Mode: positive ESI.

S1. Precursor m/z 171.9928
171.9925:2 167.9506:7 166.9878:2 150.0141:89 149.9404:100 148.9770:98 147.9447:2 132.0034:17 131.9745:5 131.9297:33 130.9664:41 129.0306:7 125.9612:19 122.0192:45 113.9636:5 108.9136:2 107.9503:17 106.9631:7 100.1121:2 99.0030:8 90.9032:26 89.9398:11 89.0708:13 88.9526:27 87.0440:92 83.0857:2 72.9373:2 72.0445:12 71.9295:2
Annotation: Likely inorganic or metal-containing ion. Elutes at 5.9 min.

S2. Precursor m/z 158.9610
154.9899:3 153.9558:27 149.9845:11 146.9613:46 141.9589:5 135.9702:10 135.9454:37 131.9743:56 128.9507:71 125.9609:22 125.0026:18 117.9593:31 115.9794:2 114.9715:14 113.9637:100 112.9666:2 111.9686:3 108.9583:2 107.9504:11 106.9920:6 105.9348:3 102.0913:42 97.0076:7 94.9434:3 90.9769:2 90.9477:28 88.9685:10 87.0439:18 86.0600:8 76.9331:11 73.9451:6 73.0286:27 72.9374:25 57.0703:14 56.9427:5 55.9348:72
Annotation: Likely inorganic or metal-containing ion. Elutes at 6.0 min.

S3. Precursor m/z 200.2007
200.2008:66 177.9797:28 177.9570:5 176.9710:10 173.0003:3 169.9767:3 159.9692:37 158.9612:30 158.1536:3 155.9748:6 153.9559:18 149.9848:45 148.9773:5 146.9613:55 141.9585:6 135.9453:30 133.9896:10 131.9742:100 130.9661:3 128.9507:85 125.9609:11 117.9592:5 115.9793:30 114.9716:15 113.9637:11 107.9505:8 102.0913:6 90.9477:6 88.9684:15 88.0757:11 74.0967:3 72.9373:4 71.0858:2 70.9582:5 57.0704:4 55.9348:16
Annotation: The ion is C12H26NO+. A better scan would help confirm this. Much of the strong signal is not assigned to this ion. Elutes at 6.0 min.

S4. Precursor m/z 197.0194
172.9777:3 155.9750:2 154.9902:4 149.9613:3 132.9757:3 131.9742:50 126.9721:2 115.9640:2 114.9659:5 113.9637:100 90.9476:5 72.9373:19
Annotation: Likely inorganic or metal-containing ion. Elutes at 6.0 min.

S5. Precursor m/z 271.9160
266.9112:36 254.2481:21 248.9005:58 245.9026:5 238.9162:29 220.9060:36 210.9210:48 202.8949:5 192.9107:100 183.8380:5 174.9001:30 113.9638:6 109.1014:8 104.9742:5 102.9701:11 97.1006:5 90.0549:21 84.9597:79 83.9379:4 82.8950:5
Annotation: Likely inorganic or metal-containing ion. Elutes at 6.1 min.

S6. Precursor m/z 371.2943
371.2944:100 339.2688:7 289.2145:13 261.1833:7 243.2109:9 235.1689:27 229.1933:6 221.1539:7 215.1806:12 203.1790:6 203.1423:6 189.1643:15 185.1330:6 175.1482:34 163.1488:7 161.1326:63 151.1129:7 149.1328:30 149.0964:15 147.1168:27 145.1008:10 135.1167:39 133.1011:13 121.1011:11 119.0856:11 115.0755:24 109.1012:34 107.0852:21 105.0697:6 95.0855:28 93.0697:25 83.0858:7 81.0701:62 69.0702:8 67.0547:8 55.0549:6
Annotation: [M+H-2H2O]+ of C25H42O4; probably Methyl Deoxycholate, COC(=O)CCC(C)C1CCC2C3CCC4CC(O)CCC4(C)C3CC(O)C12C or a near isomer. Class: Steroids and steroid derivatives. Elutes at 6.1 min.
Peaks:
- m/z 55.0549 C4H7+
- m/z 67.0547 C5H7+
- m/z 69.0702 C5H9+
- m/z 81.0701 C6H9+
- m/z 83.0858 C6H11+
- m/z 93.0697 C7H9+
- m/z 95.0855 C7H11+
- m/z 105.0697 C8H9+
- m/z 107.0852 C8H11+
- m/z 109.1012 C8H13+
- m/z 115.0755 C6H11O2+
- m/z 119.0856 C9H11+
- m/z 121.1011 C9H13+
- m/z 133.1011 C10H13+
- m/z 135.1167 C10H15+
- m/z 145.1008 C11H13+
- m/z 147.1168 C11H15+
- m/z 149.0964 C10H13O+
- m/z 149.1328 C11H17+
- m/z 161.1326 C12H17+
- m/z 163.1488 C12H19+
- m/z 175.1482 C13H19+
- m/z 185.1330 C14H17+
- m/z 189.1643 C14H21+
- m/z 203.1423 C14H19O+
- m/z 203.1790 C15H23+
- m/z 221.1539 C14H21O2+
- m/z 235.1689 C15H23O2+
- m/z 243.2109 C18H27+
- m/z 339.2688 C24H35O+ (loss of CH4O)
- m/z 371.2944 C25H39O2+ (precursor)
Chance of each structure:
- 47% Methyl Deoxycholate, COC(=O)CCC(C)C1CCC2C3CCC4CC(O)CCC4(C)C3CC(O)C12C as [M+H-2H2O]+
- 6% COC(=O)CCC(C)C1CCC2C3C(O)CC4CC(O)CCC4(C)C3CCC12C as [M+H-2H2O]+
- 5% COC(=O)CCC(C)C1CCC2C3CCC4C=CCCC4(C)C3CC(O)C12C as [M+H-H2O]+
- 5% COC(=O)CCC(C)C1CCC2C3CCC4CC(O)CCC4(C)C3C(O)CC12C as [M+H-2H2O]+
- 3% CC(CCC(=O)O)C1(C)CCC2C3C(O)CC4CC(O)CCC4(C)C3CCC21C as [M+H-2H2O]+
- 34% other

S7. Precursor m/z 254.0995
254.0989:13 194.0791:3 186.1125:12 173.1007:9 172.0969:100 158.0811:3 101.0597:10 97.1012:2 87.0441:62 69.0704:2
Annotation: [M+Na]+ of C10H17NO5; best candidate, uncertain: 2-[acetyl(2-acetyloxyethyl)amino]ethyl acetate, CC(=O)OCCN(CCOC(C)=O)C(C)=O. Class: Carboxylic acids and derivatives. Elutes at 6.1 min.
Peaks:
- m/z 87.0441 C4H7O2+
- m/z 101.0597 C5H9O2+
- m/z 172.0969 C8H14NO3+ (loss of C2H3NaO2)
- m/z 186.1125 C9H16NO3+ (loss of CHNaO2)
- m/z 254.0989 C10H17NNaO5+ (precursor)
Chance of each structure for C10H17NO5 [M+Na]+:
- 65% 2-[acetyl(2-acetyloxyethyl)amino]ethyl acetate, CC(=O)OCCN(CCOC(C)=O)C(C)=O
- 35% other

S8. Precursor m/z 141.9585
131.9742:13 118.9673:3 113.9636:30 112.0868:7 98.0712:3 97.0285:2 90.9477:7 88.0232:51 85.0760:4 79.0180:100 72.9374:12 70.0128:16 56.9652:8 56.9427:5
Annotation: Likely inorganic or metal-containing ion. Elutes at 6.0 min.

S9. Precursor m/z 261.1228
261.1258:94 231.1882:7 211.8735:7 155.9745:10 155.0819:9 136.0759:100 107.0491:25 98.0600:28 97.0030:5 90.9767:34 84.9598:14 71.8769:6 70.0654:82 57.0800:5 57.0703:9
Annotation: Low-mass fragments fit 155.0819 C7H11N2O2+, 136.0759 C8H10NO+, 107.0491 C7H7O+, 98.0600 C5H8NO+, 70.0654 C4H8N+, 57.0703 C4H9+. Commonly read as 136.0759 (tyrosine immonium), 70.0654 (proline immonium), though other structures fit. Formula: undetermined. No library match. Elutes at 6.1 min.

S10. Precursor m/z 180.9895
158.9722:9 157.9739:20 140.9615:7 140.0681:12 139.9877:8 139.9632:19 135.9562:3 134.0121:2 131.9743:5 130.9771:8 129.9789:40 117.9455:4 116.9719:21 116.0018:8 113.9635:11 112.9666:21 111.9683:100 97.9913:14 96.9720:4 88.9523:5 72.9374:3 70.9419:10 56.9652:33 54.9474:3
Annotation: Likely inorganic or metal-containing ion. Elutes at 6.0 min.

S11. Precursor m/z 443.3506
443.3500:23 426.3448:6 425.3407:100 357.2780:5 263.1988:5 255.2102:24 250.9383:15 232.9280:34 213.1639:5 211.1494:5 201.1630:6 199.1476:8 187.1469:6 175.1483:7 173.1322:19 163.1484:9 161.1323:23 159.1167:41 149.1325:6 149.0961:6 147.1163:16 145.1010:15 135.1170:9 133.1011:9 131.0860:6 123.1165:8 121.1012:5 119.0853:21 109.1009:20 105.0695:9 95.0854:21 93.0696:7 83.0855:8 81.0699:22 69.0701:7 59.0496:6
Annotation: Ion formula probably C29H47O3+. Class: Steroids and steroid derivatives. Elutes at 5.9 min.
Peaks:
- m/z 59.0496 C3H7O+
- m/z 69.0701 C5H9+
- m/z 81.0699 C6H9+
- m/z 83.0855 C6H11+
- m/z 93.0696 C7H9+
- m/z 95.0854 C7H11+
- m/z 105.0695 C8H9+
- m/z 109.1009 C8H13+
- m/z 119.0853 C9H11+
- m/z 121.1012 C9H13+
- m/z 123.1165 C9H15+
- m/z 131.0860 C10H11+
- m/z 133.1011 C10H13+
- m/z 135.1170 C10H15+
- m/z 145.1010 C11H13+
- m/z 147.1163 C11H15+
- m/z 149.0961 C10H13O+
- m/z 149.1325 C11H17+
- m/z 159.1167 C12H15+
- m/z 161.1323 C12H17+
- m/z 163.1484 C12H19+
- m/z 173.1322 C13H17+
- m/z 175.1483 C13H19+
- m/z 199.1476 C15H19+
- m/z 201.1630 C15H21+
- m/z 213.1639 C16H21+
- m/z 255.2102 C19H27+
- m/z 357.2780 C24H37O2+ (loss of C5H10O)
- m/z 425.3407 C29H45O2+ (loss of H2O)
- m/z 443.3500 C29H47O3+ (precursor)
Chance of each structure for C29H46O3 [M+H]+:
- 10% CCC(C=CC(C)C1CCC2C3CC=C4CC(O)CCC4(C)C3CCC12C)C(C)C(=O)O (in silico)
- 5% CC(C)C(C=CC(C)C1CCC2C3CC=C4CC(O)CCC4(C)C3CCC12C)CC(=O)O (in silico)
- 85% other

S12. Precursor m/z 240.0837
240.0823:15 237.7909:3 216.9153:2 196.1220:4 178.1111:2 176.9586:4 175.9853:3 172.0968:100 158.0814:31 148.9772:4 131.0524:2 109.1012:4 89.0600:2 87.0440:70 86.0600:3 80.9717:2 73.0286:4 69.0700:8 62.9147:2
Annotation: Ion formula probably C9H15NNaO5+. This ion alone may not settle the call. Elutes at 5.9 min.
Peaks:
- m/z 69.0700 C5H9+
- m/z 87.0440 C4H7O2+
- m/z 109.1012 C8H13+
- m/z 158.0814 C7H12NO3+ (loss of C2H3NaO2)
- m/z 172.0968 C8H14NO3+ (loss of CHNaO2)
- m/z 240.0823 C9H15NNaO5+ (precursor)

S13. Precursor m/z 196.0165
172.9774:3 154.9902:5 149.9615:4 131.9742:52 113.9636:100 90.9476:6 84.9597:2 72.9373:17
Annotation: Likely inorganic or metal-containing ion. Elutes at 6.0 min.

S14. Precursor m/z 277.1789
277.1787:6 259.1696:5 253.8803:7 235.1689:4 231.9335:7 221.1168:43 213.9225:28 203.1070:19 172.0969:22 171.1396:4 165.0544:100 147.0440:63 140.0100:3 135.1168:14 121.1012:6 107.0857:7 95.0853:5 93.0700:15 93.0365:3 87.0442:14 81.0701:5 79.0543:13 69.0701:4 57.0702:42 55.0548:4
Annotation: [M+H]+ of C17H24O3; best candidate, uncertain: 3,5-Di-tert-butyl-4-hydroxycinnamic acid, (E)-, CC(C)(C)c1cc(C=CC(=O)O)cc(C(C)(C)C)c1O. Elutes at 5.9 min.
Peaks:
- m/z 57.0702 C4H9+
- m/z 79.0543 C6H7+
- m/z 81.0701 C6H9+
- m/z 87.0442 C4H7O2+
- m/z 93.0700 C7H9+
- m/z 95.0853 C7H11+
- m/z 107.0857 C8H11+
- m/z 121.1012 C9H13+
- m/z 135.1168 C10H15+
- m/z 147.0440 C9H7O2+
- m/z 165.0544 C9H9O3+
- m/z 203.1070 C13H15O2+ (loss of C4H10O)
- m/z 221.1168 C13H17O3+ (loss of C4H8)
- m/z 235.1689 C15H23O2+ (loss of C2H2O)
- m/z 259.1696 C17H23O2+ (loss of H2O)
- m/z 277.1787 C17H25O3+ (precursor)
Chance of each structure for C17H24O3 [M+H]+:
- 62% 3,5-Di-tert-butyl-4-hydroxycinnamic acid, (E)-, CC(C)(C)c1cc(C=CC(=O)O)cc(C(C)(C)C)c1O
- 4% 3-(3,5-ditert-butyl-2-hydroxyphenyl)prop-2-enoic acid, CC(C)(C)c1cc(C=CC(=O)O)c(O)c(C(C)(C)C)c1
- 3% 6,8-ditert-butyl-2-hydroxy-2,3-dihydrochromen-4-one, CC(C)(C)c1cc2c(c(C(C)(C)C)c1)OC(O)CC2=O
- 31% other

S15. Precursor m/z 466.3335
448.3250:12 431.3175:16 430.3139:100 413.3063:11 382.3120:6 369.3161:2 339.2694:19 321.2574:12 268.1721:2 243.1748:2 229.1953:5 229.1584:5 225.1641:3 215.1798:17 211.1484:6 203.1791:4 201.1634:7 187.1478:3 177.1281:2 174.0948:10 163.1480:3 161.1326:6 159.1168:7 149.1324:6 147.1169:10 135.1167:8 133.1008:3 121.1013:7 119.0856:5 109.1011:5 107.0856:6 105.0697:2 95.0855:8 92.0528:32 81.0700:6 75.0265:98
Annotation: C27H48NO3S+; most likely C27H47NO3S as [M+H]+. No structure assigned. Class: Steroids and steroid derivatives. Elutes at 6.0 min.
Peaks:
- m/z 75.0265 C3H7S+
- m/z 81.0700 C6H9+
- m/z 92.0528 C3H10NS+
- m/z 95.0855 C7H11+
- m/z 107.0856 C8H11+
- m/z 109.1011 C8H13+
- m/z 119.0856 C9H11+
- m/z 121.1013 C9H13+
- m/z 135.1167 C10H15+
- m/z 147.1169 C11H15+
- m/z 149.1324 C11H17+
- m/z 159.1168 C12H15+
- m/z 161.1326 C12H17+
- m/z 174.0948 C8H16NOS+
- m/z 201.1634 C15H21+
- m/z 203.1791 C15H23+
- m/z 211.1484 C16H19+
- m/z 215.1798 C16H23+
- m/z 229.1584 C16H21O+
- m/z 229.1953 C17H25+
- m/z 321.2574 C24H33+
- m/z 339.2694 C24H35O+
- m/z 382.3120 C26H40NO+ (loss of CH8O2S)
- m/z 430.3139 C27H44NOS+ (loss of 2 H2O)
- m/z 448.3250 C27H46NO2S+ (loss of H2O)
Chance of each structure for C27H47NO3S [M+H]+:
- 16% CSCCNC(=O)CCC(C)C1CCC2C3CCC4CC(O)CCC4(C)C3CC(O)C12C
- 11% CSCCNC(=O)CCC(C)C1CCC2C3C(O)CC4CC(O)CCC4(C)C3CCC12C
- 3% CSCCNC(=O)CCC(C)C1CCC2C3CC(O)C4CC(O)CCC4(C)C3CCC12C (in silico)
- 70% other

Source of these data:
Species: Mus musculus
Acquired on: Q Exactive
Preparation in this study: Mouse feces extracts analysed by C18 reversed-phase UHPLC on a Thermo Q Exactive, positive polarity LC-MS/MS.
Sample metadata: genotype: wild type; material: feces; medium: high-fat diet
Title: SEED - Fpr1
Keywords: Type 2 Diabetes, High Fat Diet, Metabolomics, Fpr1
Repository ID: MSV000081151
